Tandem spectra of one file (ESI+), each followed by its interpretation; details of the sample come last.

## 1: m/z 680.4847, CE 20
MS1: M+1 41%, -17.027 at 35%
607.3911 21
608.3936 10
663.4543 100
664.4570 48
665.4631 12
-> Tentatively Tris(2,4-di-tert-butylphenyl)phosphate, CC(C)(C)c1ccc(OP(=O)(Oc2ccc(C(C)(C)C)cc2C(C)(C)C)Oc2ccc(C(C)(C)C)cc2C(C)(C)C)c(C(C)(C)C)c1 or a related isomer (C42H63O4P, [M+NH4]+). (p = 0.67). Retention time: 27 s.
Ranked candidates for C42H63O4P [M+NH4]+: Tris(2,4-di-tert-butylphenyl)phosphate, CC(C)(C)c1ccc(OP(=O)(Oc2ccc(C(C)(C)C)cc2C(C)(C)C)Oc2ccc(C(C)(C)C)cc2C(C)(C)C)c(C(C)(C)C)c1, p=0.33 | other, p=0.67
Peak assignments: 607.3911 C38H56O4P+ (loss of C4H11N) | 663.4543 C42H64O4P+ (loss of NH3)

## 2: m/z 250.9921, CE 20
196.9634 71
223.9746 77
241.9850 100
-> Likely inorganic or metal-containing ion. This scan alone may not settle the call. (p = 0.68). Retention time: 31 s.

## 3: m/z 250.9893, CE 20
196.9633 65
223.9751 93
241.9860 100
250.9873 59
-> Likely inorganic or metal-containing ion. (p = 0.80). Retention time: 38 s.

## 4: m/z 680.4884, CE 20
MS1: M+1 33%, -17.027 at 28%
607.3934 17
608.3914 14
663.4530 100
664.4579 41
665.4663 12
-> Tentatively Tris(2,4-di-tert-butylphenyl)phosphate, CC(C)(C)c1ccc(OP(=O)(Oc2ccc(C(C)(C)C)cc2C(C)(C)C)Oc2ccc(C(C)(C)C)cc2C(C)(C)C)c(C(C)(C)C)c1 or a related isomer (C42H63O4P, [M+NH4]+). (p = 0.67). Retention time: 40 s.
Ranked candidates for C42H63O4P [M+NH4]+: Tris(2,4-di-tert-butylphenyl)phosphate, CC(C)(C)c1ccc(OP(=O)(Oc2ccc(C(C)(C)C)cc2C(C)(C)C)Oc2ccc(C(C)(C)C)cc2C(C)(C)C)c(C(C)(C)C)c1, p=0.33 | other, p=0.67
Peak assignments: 607.3934 C38H56O4P+ (loss of C4H11N) | 608.3914 C37H55NO4P+ (loss of C5H12) | 663.4530 C42H64O4P+ (loss of NH3)

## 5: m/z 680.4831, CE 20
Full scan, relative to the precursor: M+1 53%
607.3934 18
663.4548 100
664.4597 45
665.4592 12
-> Tentatively Tris(2,4-di-tert-butylphenyl)phosphate, CC(C)(C)c1ccc(OP(=O)(Oc2ccc(C(C)(C)C)cc2C(C)(C)C)Oc2ccc(C(C)(C)C)cc2C(C)(C)C)c(C(C)(C)C)c1 or a related isomer (C42H63O4P, [M+NH4]+). (p = 0.67). Retention time: 45 s.
Ranked candidates for C42H63O4P [M+NH4]+: Tris(2,4-di-tert-butylphenyl)phosphate, CC(C)(C)c1ccc(OP(=O)(Oc2ccc(C(C)(C)C)cc2C(C)(C)C)Oc2ccc(C(C)(C)C)cc2C(C)(C)C)c(C(C)(C)C)c1, p=0.33 | other, p=0.67
Peak assignments: 607.3934 C38H56O4P+ (loss of C4H11N) | 663.4548 C42H64O4P+ (loss of NH3)

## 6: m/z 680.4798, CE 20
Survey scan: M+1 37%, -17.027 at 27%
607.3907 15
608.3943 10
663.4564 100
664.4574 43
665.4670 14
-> Tentatively Tris(2,4-di-tert-butylphenyl)phosphate, CC(C)(C)c1ccc(OP(=O)(Oc2ccc(C(C)(C)C)cc2C(C)(C)C)Oc2ccc(C(C)(C)C)cc2C(C)(C)C)c(C(C)(C)C)c1 or a related isomer (C42H63O4P, [M+NH4]+). (p = 0.67). Retention time: 56 s.
Ranked candidates for C42H63O4P [M+NH4]+: Tris(2,4-di-tert-butylphenyl)phosphate, CC(C)(C)c1ccc(OP(=O)(Oc2ccc(C(C)(C)C)cc2C(C)(C)C)Oc2ccc(C(C)(C)C)cc2C(C)(C)C)c(C(C)(C)C)c1, p=0.33 | other, p=0.67
Peak assignments: 607.3907 C38H56O4P+ (loss of C4H11N) | 663.4564 C42H64O4P+ (loss of NH3)

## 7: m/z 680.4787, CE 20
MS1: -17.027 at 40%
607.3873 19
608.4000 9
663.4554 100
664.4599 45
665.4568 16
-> Tentatively Tris(2,4-di-tert-butylphenyl)phosphate, CC(C)(C)c1ccc(OP(=O)(Oc2ccc(C(C)(C)C)cc2C(C)(C)C)Oc2ccc(C(C)(C)C)cc2C(C)(C)C)c(C(C)(C)C)c1 or a related isomer (C42H63O4P, [M+NH4]+). This spectrum alone may not be enough to confirm it. (p = 0.53). Retention time: 64 s.
Ranked candidates for C42H63O4P [M+NH4]+: Tris(2,4-di-tert-butylphenyl)phosphate, CC(C)(C)c1ccc(OP(=O)(Oc2ccc(C(C)(C)C)cc2C(C)(C)C)Oc2ccc(C(C)(C)C)cc2C(C)(C)C)c(C(C)(C)C)c1, p=0.34 | other, p=0.66
Peak assignments: 607.3873 C38H56O4P+ (loss of C4H11N) | 663.4554 C42H64O4P+ (loss of NH3)

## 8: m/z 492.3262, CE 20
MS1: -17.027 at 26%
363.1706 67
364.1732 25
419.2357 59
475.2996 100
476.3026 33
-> Ion formula probably C28H47NO4P+. (p = 0.57). Retention time: 68 s.
Ranked candidates for C28H43O4P [M+NH4]+: bis(2,4-ditert-butylphenyl) hydrogen phosphate, CC(C)(C)c1ccc(OP(=O)(O)Oc2ccc(C(C)(C)C)cc2C(C)(C)C)c(C(C)(C)C)c1, p=0.46 | other, p=0.54
Peak assignments: 363.1706 C20H28O4P+ (loss of C8H19N) | 419.2357 C24H36O4P+ (loss of C4H11N) | 475.2996 C28H44O4P+ (loss of NH3)

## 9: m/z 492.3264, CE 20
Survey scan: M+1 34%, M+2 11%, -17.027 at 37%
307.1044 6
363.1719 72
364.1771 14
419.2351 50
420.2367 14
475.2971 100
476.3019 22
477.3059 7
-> C28H47NO4P+; most likely C28H43O4P as [M+NH4]+. No structure assigned. Another ion of the same compound would help confirm this. (p = 0.73). Retention time: 68 s.
Peak assignments: 363.1719 C20H28O4P+ (loss of C8H19N) | 419.2351 C24H36O4P+ (loss of C4H11N) | 475.2971 C28H44O4P+ (loss of NH3)

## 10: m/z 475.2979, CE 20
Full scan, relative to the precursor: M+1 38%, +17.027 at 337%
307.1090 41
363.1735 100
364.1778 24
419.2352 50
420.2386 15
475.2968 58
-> Tentatively bis(2,4-ditert-butylphenyl) hydrogen phosphate, CC(C)(C)c1ccc(OP(=O)(O)Oc2ccc(C(C)(C)C)cc2C(C)(C)C)c(C(C)(C)C)c1 (C28H43O4P, [M+H]+). Likely class: Organic phosphoric acids and derivatives. (p = 0.56). Retention time: 71 s.
Ranked candidates for C28H43O4P [M+H]+: bis(2,4-ditert-butylphenyl) hydrogen phosphate, CC(C)(C)c1ccc(OP(=O)(O)Oc2ccc(C(C)(C)C)cc2C(C)(C)C)c(C(C)(C)C)c1, p=0.56 | other, p=0.44
Peak assignments: 307.1090 C16H20O4P+ (loss of C12H24) | 363.1735 C20H28O4P+ (loss of C8H16) | 419.2352 C24H36O4P+ (loss of C4H8) | 475.2968 precursor

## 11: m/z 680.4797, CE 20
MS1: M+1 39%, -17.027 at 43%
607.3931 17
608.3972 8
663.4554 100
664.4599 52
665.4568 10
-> Tentatively Tris(2,4-di-tert-butylphenyl)phosphate, CC(C)(C)c1ccc(OP(=O)(Oc2ccc(C(C)(C)C)cc2C(C)(C)C)Oc2ccc(C(C)(C)C)cc2C(C)(C)C)c(C(C)(C)C)c1 or a related isomer (C42H63O4P, [M+NH4]+). (p = 0.67). Retention time: 103 s.
Ranked candidates for C42H63O4P [M+NH4]+: Tris(2,4-di-tert-butylphenyl)phosphate, CC(C)(C)c1ccc(OP(=O)(Oc2ccc(C(C)(C)C)cc2C(C)(C)C)Oc2ccc(C(C)(C)C)cc2C(C)(C)C)c(C(C)(C)C)c1, p=0.33 | other, p=0.67
Peak assignments: 607.3931 C38H56O4P+ (loss of C4H11N) | 663.4554 C42H64O4P+ (loss of NH3)

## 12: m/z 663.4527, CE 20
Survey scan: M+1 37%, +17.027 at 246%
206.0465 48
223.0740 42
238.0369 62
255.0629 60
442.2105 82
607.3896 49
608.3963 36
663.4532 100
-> The ion is C42H64O4P+. Likely class: Organic phosphoric acids and derivatives. This scan alone may not settle the call. (p = 0.97). Retention time: 104 s.
Peak assignments: 607.3896 C38H56O4P+ (loss of C4H8) | 663.4532 precursor

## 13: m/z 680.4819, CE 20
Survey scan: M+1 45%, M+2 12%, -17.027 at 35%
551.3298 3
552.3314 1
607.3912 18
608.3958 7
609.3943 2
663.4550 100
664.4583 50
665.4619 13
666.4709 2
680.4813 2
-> Tentatively Tris(2,4-di-tert-butylphenyl)phosphate, CC(C)(C)c1ccc(OP(=O)(Oc2ccc(C(C)(C)C)cc2C(C)(C)C)Oc2ccc(C(C)(C)C)cc2C(C)(C)C)c(C(C)(C)C)c1 or a related isomer (C42H63O4P, [M+NH4]+). (p = 0.67). Retention time: 105 s.
Ranked candidates for C42H63O4P [M+NH4]+: Tris(2,4-di-tert-butylphenyl)phosphate, CC(C)(C)c1ccc(OP(=O)(Oc2ccc(C(C)(C)C)cc2C(C)(C)C)Oc2ccc(C(C)(C)C)cc2C(C)(C)C)c(C(C)(C)C)c1, p=0.33 | other, p=0.67
Peak assignments: 607.3912 C38H56O4P+ (loss of C4H11N) | 663.4550 C42H64O4P+ (loss of NH3) | 680.4813 precursor

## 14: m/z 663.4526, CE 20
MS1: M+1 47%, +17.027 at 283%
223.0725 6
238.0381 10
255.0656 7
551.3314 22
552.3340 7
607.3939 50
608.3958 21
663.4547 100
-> [M+H]+ of C42H63O4P, probably Tris(2,4-di-tert-butylphenyl)phosphate, CC(C)(C)c1ccc(OP(=O)(Oc2ccc(C(C)(C)C)cc2C(C)(C)C)Oc2ccc(C(C)(C)C)cc2C(C)(C)C)c(C(C)(C)C)c1. (p = 0.85). Retention time: 105 s.
Ranked candidates for C42H63O4P [M+H]+: Tris(2,4-di-tert-butylphenyl)phosphate, CC(C)(C)c1ccc(OP(=O)(Oc2ccc(C(C)(C)C)cc2C(C)(C)C)Oc2ccc(C(C)(C)C)cc2C(C)(C)C)c(C(C)(C)C)c1, p=0.85 | other, p=0.15
Peak assignments: 551.3314 C34H48O4P+ (loss of C8H16) | 607.3939 C38H56O4P+ (loss of C4H8) | 663.4547 precursor

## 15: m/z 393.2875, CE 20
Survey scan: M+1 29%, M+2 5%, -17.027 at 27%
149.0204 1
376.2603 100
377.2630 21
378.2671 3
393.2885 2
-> Tentatively CC(C)(C)C(=O)Nc1cc(NC(=O)C(C)(C)C)cc(NC(=O)C(C)(C)C)c1 (C21H33N3O3, [M+NH4]+). Likely class: Benzene and substituted derivatives. This scan alone may not settle the call. (p = 0.61). Retention time: 108 s.
Ranked candidates for C21H33N3O3 [M+NH4]+: CC(C)(C)C(=O)Nc1cc(NC(=O)C(C)(C)C)cc(NC(=O)C(C)(C)C)c1, p=0.61 | N-[3,5-bis(2-methylbutanoylamino)phenyl]-2-methylbutanamide, CCC(C)C(=O)Nc1cc(NC(=O)C(C)CC)cc(NC(=O)C(C)CC)c1, p=0.04 | other, p=0.35
Peak assignments: 376.2603 C21H34N3O3+ (loss of NH3) | 393.2885 precursor

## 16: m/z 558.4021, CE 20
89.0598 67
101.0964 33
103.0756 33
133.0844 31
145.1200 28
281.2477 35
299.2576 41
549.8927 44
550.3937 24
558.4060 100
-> Likely multiply charged ion. Another ion of the same compound would help confirm this. (p = 0.90) The spectrum may be mixed. Retention time: 110 s.

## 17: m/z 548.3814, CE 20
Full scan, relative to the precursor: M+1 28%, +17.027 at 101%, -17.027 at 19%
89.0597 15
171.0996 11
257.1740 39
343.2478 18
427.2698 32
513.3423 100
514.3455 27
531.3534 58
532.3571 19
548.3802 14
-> Ion formula probably C28H54NO9+. (p = 0.68). Retention time: 111 s.
Peak assignments: 89.0597 C4H9O2+ | 171.0996 C9H15O3+ | 257.1740 C14H25O4+ | 343.2478 C19H35O5+ | 513.3423 C28H49O8+ (loss of H2O + NH3) | 531.3534 C28H51O9+ (loss of NH3) | 548.3802 precursor

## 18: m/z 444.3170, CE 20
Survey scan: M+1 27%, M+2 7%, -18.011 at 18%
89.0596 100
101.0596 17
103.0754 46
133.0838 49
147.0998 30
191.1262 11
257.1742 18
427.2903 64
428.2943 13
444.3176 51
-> C20H46NO9+; most likely C20H42O9 as [M+NH4]+. No structure assigned. Likely class: Organooxygen compounds. This scan alone may not settle the call. (p = 0.87). Retention time: 127 s.
Peak assignments: 89.0596 C4H9O2+ | 101.0596 C5H9O2+ | 103.0754 C5H11O2+ | 133.0838 C6H13O3+ | 147.0998 C7H15O3+ | 191.1262 C9H19O4+ | 427.2903 C20H43O9+ (loss of NH3) | 444.3176 precursor

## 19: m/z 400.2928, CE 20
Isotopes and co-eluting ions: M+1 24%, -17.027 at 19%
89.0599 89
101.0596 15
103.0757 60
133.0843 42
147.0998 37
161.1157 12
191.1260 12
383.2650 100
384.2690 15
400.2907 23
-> C18H42NO8+; most likely C18H38O8 as [M+NH4]+. No structure assigned. (p = 0.84). Retention time: 127 s.
Peak assignments: 89.0599 C4H9O2+ | 101.0596 C5H9O2+ | 103.0757 C5H11O2+ | 133.0843 C6H13O3+ | 147.0998 C7H15O3+ | 161.1157 C8H17O3+ | 191.1260 C9H19O4+ | 383.2650 C18H39O8+ (loss of NH3) | 400.2907 precursor

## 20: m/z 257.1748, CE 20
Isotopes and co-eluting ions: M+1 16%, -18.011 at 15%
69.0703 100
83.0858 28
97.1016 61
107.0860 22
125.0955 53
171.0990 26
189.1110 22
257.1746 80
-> C14H25O4+; most likely C14H24O4 as [M+H]+. No structure assigned. (p = 0.84). Retention time: 128 s.
Ranked candidates for C14H24O4 [M+H]+: 1,7-dioxacyclohexadecane-8,16-dione, O=C1CCCCCCCC(=O)OCCCCCO1, p=0.30 | 3,3-dimethyl-1,5-dioxacyclotetradecane-6,14-dione, CC1(C)COC(=O)CCCCCCCC(=O)OC1, p=0.24 | other, p=0.46
Peak assignments: 69.0703 C5H9+ (loss of C9H16O4) | 83.0858 C6H11+ (loss of C8H14O4) | 97.1016 C7H13+ (loss of C7H12O4) | 107.0860 C8H11+ (loss of C6H14O4) | 125.0955 C8H13O+ (loss of C6H12O3) | 189.1110 C9H17O4+ (loss of C5H8) | 257.1746 precursor

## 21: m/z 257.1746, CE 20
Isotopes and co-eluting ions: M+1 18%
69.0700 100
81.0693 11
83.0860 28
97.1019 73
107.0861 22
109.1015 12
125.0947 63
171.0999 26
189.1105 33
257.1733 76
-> C14H25O4+; most likely C14H24O4 as [M+H]+. No structure assigned. (p = 0.85). Retention time: 129 s.
Ranked candidates for C14H24O4 [M+H]+: 1,7-dioxacyclohexadecane-8,16-dione, O=C1CCCCCCCC(=O)OCCCCCO1, p=0.30 | 3,3-dimethyl-1,5-dioxacyclotetradecane-6,14-dione, CC1(C)COC(=O)CCCCCCCC(=O)OC1, p=0.24 | other, p=0.46
Peak assignments: 69.0700 C5H9+ (loss of C9H16O4) | 81.0693 C6H9+ (loss of C8H16O4) | 83.0860 C6H11+ (loss of C8H14O4) | 97.1019 C7H13+ (loss of C7H12O4) | 107.0861 C8H11+ (loss of C6H14O4) | 109.1015 C8H13+ (loss of C6H12O4) | 125.0947 C8H13O+ (loss of C6H12O3) | 171.0999 C9H15O3+ (loss of C5H10O) | 189.1105 C9H17O4+ (loss of C5H8) | 257.1733 precursor

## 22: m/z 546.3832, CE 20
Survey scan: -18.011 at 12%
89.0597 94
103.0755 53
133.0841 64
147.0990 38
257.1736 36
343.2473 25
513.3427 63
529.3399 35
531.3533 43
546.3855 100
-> C25H56NO11+; most likely C25H52O11 as [M+NH4]+. No structure assigned. Likely class: Organooxygen compounds. This scan alone may not settle the call. (p = 0.90). Retention time: 130 s.
Peak assignments: 89.0597 C4H9O2+ | 103.0755 C5H11O2+ | 133.0841 C6H13O3+ | 257.1736 C14H25O4+ | 546.3855 precursor

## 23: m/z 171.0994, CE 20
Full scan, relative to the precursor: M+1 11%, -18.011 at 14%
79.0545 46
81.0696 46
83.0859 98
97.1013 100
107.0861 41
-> Ion formula probably C9H15O3+. (p = 0.83). Retention time: 133 s.
Ranked candidates for C9H16O4 [M+H-H2O]+: Azelaic acid, O=C(O)CCCCCCCC(=O)O, p=0.27 | other, p=0.73
Peak assignments: 79.0545 C6H7+ (loss of C3H8O3) | 81.0696 C6H9+ (loss of C3H6O3) | 83.0859 C6H11+ (loss of C3H4O3) | 97.1013 C7H13+ (loss of C2H2O3) | 107.0861 C8H11+ (loss of CH2O2 + H2O)

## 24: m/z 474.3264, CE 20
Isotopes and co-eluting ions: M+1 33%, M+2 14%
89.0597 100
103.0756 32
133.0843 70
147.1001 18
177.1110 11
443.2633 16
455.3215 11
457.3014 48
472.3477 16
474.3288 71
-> C21H48NO10+; most likely C21H44O10 as [M+NH4]+. No structure assigned. Likely class: Organooxygen compounds. (p = 0.89). Retention time: 134 s.
Peak assignments: 89.0597 C4H9O2+ | 103.0756 C5H11O2+ | 133.0843 C6H13O3+ | 147.1001 C7H15O3+ | 177.1110 C8H17O4+ | 457.3014 C21H45O10+ (loss of NH3) | 474.3288 precursor

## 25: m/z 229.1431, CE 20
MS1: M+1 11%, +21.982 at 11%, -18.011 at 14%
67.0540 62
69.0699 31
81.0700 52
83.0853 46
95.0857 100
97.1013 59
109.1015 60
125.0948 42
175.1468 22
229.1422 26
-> The ion is C12H21O4+. This scan alone may not settle the call. (p = 0.96). Retention time: 136 s.
Ranked candidates for C12H20O4 [M+H]+: 2-methyl-1,4-dioxacyclotridecane-5,13-dione, CC1COC(=O)CCCCCCCC(=O)O1, p=0.10 | 1,5-dioxacyclotetradecane-6,14-dione, O=C1CCCCCCCC(=O)OCCCO1, p=0.10 | other, p=0.80
Peak assignments: 67.0540 C5H7+ (loss of C7H14O4) | 69.0699 C5H9+ (loss of C7H12O4) | 81.0700 C6H9+ (loss of C6H12O4) | 83.0853 C6H11+ (loss of C6H10O4) | 95.0857 C7H11+ (loss of C5H10O4) | 97.1013 C7H13+ (loss of C5H8O4) | 109.1015 C8H13+ (loss of C4H8O4) | 125.0948 C8H13O+ (loss of C4H8O3) | 229.1422 precursor

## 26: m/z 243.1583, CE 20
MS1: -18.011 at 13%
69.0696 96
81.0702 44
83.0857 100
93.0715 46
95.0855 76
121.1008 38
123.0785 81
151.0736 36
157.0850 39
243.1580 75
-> Ion formula probably C13H23O4+. This scan alone may not settle the call. (p = 0.73). Retention time: 137 s.
Peak assignments: 69.0696 C5H9+ (loss of C8H14O4) | 81.0702 C6H9+ (loss of C7H14O4) | 83.0857 C6H11+ (loss of C7H12O4) | 93.0715 C7H9+ (loss of C6H14O4) | 95.0855 C7H11+ (loss of C6H12O4) | 121.1008 C9H13+ (loss of C4H10O4) | 123.0785 C8H11O+ (loss of C5H12O3) | 157.0850 C8H13O3+ (loss of C5H10O) | 243.1580 precursor

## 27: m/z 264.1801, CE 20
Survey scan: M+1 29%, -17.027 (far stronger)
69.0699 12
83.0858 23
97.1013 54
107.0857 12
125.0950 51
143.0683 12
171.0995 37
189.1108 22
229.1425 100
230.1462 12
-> Tentatively 9-(3-hydroxypropoxy)-9-oxononanoic acid, O=C(O)CCCCCCCC(=O)OCCCO or a related isomer (C12H22O5, [M+NH4]+). (p = 0.52). Retention time: 139 s.
Ranked candidates for C12H22O5 [M+NH4]+: 9-(3-hydroxypropoxy)-9-oxononanoic acid, O=C(O)CCCCCCCC(=O)OCCCO, p=0.31 | 9-(2-hydroxypropoxy)-9-oxononanoic acid, CC(O)COC(=O)CCCCCCCC(=O)O, p=0.19 | other, p=0.50
Peak assignments: 69.0699 C5H9+ (loss of C7H17NO5) | 83.0858 C6H11+ (loss of C6H15NO5) | 97.1013 C7H13+ (loss of C5H13NO5) | 107.0857 C8H11+ (loss of C4H15NO5) | 125.0950 C8H13O+ (loss of C4H13NO4) | 143.0683 C7H11O3+ (loss of C5H15NO2) | 171.0995 C9H15O3+ (loss of C3H11NO2) | 189.1108 C9H17O4+ (loss of C3H9NO) | 229.1425 C12H21O4+ (loss of H2O + NH3)

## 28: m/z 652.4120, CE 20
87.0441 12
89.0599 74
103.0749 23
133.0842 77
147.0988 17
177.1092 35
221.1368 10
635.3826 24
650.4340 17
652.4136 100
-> [M+NH4]+ of C28H58O15, probably HO-PEG14-OH, OCCOCCOCCOCCOCCOCCOCCOCCOCCOCCOCCOCCOCCOCCO. Likely class: Organooxygen compounds. (p = 0.81) The spectrum may be mixed. Retention time: 146 s.
Ranked candidates for C28H58O15 [M+NH4]+: HO-PEG14-OH, OCCOCCOCCOCCOCCOCCOCCOCCOCCOCCOCCOCCOCCOCCO, p=0.81 | other, p=0.19
Peak assignments: 87.0441 C4H7O2+ | 89.0599 C4H9O2+ (piece *CCOCCO) | 103.0749 C5H11O2+ | 133.0842 C6H13O3+ (piece *CCOCCOCCO) | 221.1368 C10H21O5+ (piece *CCOCCOCCOCCOCCO) | 635.3826 C28H59O15+ (loss of NH3) | 652.4136 precursor

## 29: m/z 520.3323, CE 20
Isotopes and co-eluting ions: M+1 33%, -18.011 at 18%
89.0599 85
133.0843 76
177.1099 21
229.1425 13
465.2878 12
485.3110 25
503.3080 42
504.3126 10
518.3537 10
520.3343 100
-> [M+NH4]+ of C22H46O12, probably undecaethylene glycol, OCCOCCOCCOCCOCCOCCOCCOCCOCCOCCOCCO. (p = 0.89). Retention time: 148 s.
Ranked candidates for C22H46O12 [M+NH4]+: undecaethylene glycol, OCCOCCOCCOCCOCCOCCOCCOCCOCCOCCOCCO, p=0.89 | other, p=0.11
Peak assignments: 89.0599 C4H9O2+ (piece *CCOCCO) | 133.0843 C6H13O3+ (piece *CCOCCOCCO) | 177.1099 C8H17O4+ (piece *CCOCCOCCOCCO) | 229.1425 C12H21O4+ | 503.3080 C22H47O12+ (loss of NH3) | 520.3343 precursor

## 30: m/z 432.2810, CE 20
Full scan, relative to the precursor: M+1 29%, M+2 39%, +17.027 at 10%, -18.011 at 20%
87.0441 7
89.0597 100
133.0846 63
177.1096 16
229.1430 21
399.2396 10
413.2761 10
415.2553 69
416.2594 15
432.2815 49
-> [M+NH4]+ of C18H38O10, probably Nonaethylene glycol, OCCOCCOCCOCCOCCOCCOCCOCCOCCO. Likely class: Organooxygen compounds. (p = 0.84). Retention time: 148 s.
Ranked candidates for C18H38O10 [M+NH4]+: Nonaethylene glycol, OCCOCCOCCOCCOCCOCCOCCOCCOCCO, p=0.84 | other, p=0.16
Peak assignments: 87.0441 C4H7O2+ | 89.0597 C4H9O2+ (piece *CCOCCO) | 133.0846 C6H13O3+ (piece *CCOCCOCCO) | 229.1430 C12H21O4+ | 415.2553 C18H39O10+ (loss of NH3) | 432.2815 precursor

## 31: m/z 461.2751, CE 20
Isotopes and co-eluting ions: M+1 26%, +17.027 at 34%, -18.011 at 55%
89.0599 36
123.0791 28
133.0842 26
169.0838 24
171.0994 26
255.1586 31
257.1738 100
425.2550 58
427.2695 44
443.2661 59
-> Ion formula probably C23H41O9+. (p = 0.69). Retention time: 149 s.
Peak assignments: 89.0599 C4H9O2+ | 123.0791 C8H11O+ | 133.0842 C6H13O3+ | 169.0838 C9H13O3+ | 171.0994 C9H15O3+ | 255.1586 C14H23O4+ | 257.1738 C14H25O4+ | 425.2550 C23H37O7+ (loss of 2 H2O) | 443.2661 C23H39O8+ (loss of H2O)

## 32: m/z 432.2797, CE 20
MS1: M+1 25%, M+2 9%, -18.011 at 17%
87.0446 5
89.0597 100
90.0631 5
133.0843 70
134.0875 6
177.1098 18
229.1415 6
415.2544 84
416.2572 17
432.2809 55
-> [M+NH4]+ of C18H38O10, probably Nonaethylene glycol, OCCOCCOCCOCCOCCOCCOCCOCCOCCO. Likely class: Organooxygen compounds. (p = 0.86). Retention time: 150 s.
Ranked candidates for C18H38O10 [M+NH4]+: Nonaethylene glycol, OCCOCCOCCOCCOCCOCCOCCOCCOCCO, p=0.86 | other, p=0.14
Peak assignments: 87.0446 C4H7O2+ | 89.0597 C4H9O2+ (piece *CCOCCO) | 133.0843 C6H13O3+ (piece *CCOCCOCCO) | 177.1098 C8H17O4+ (piece *CCOCCOCCOCCO) | 229.1415 C12H21O4+ | 415.2544 C18H39O10+ (loss of NH3) | 432.2809 precursor

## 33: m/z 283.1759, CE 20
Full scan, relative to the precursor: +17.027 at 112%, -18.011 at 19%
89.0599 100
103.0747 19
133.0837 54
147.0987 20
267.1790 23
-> [M+H]+ of C12H26O7, probably Hexaethylene glycol, OCCOCCOCCOCCOCCOCCO. Likely class: Organooxygen compounds. (p = 0.74). Retention time: 158 s.
Ranked candidates for C12H26O7 [M+H]+: Hexaethylene glycol, OCCOCCOCCOCCOCCOCCO, p=0.74 | COCCOCCOCCOCCOCCOCO, p=0.12 | other, p=0.14
Peak assignments: 89.0599 C4H9O2+ (piece *CCOCCO) | 103.0747 C5H11O2+ (loss of C7H16O5)

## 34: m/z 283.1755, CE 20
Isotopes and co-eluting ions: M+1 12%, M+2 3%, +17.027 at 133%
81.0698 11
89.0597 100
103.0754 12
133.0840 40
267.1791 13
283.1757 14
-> [M+H]+ of C12H26O7, probably Hexaethylene glycol, OCCOCCOCCOCCOCCOCCO. Likely class: Organooxygen compounds. (p = 0.74). Retention time: 160 s.
Ranked candidates for C12H26O7 [M+H]+: Hexaethylene glycol, OCCOCCOCCOCCOCCOCCO, p=0.74 | COCCOCCOCCOCCOCCOCO, p=0.12 | other, p=0.14
Peak assignments: 81.0698 C6H9+ | 89.0597 C4H9O2+ (piece *CCOCCO) | 103.0754 C5H11O2+ (loss of C7H16O5) | 133.0840 C6H13O3+ (piece *CCOCCOCCO) | 283.1757 precursor

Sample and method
Organism: Homo sapiens
Instrument: Bruker Impact II QqTOF
Study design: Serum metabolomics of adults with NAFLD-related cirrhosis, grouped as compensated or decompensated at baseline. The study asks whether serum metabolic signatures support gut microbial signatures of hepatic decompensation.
Clinical group: compensated NAFLD-related cirrhosis
Method: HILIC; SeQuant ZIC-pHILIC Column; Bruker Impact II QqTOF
Material: serum
This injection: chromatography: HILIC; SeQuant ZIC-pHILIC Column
Project: Cirrhosis-related metabolomics study
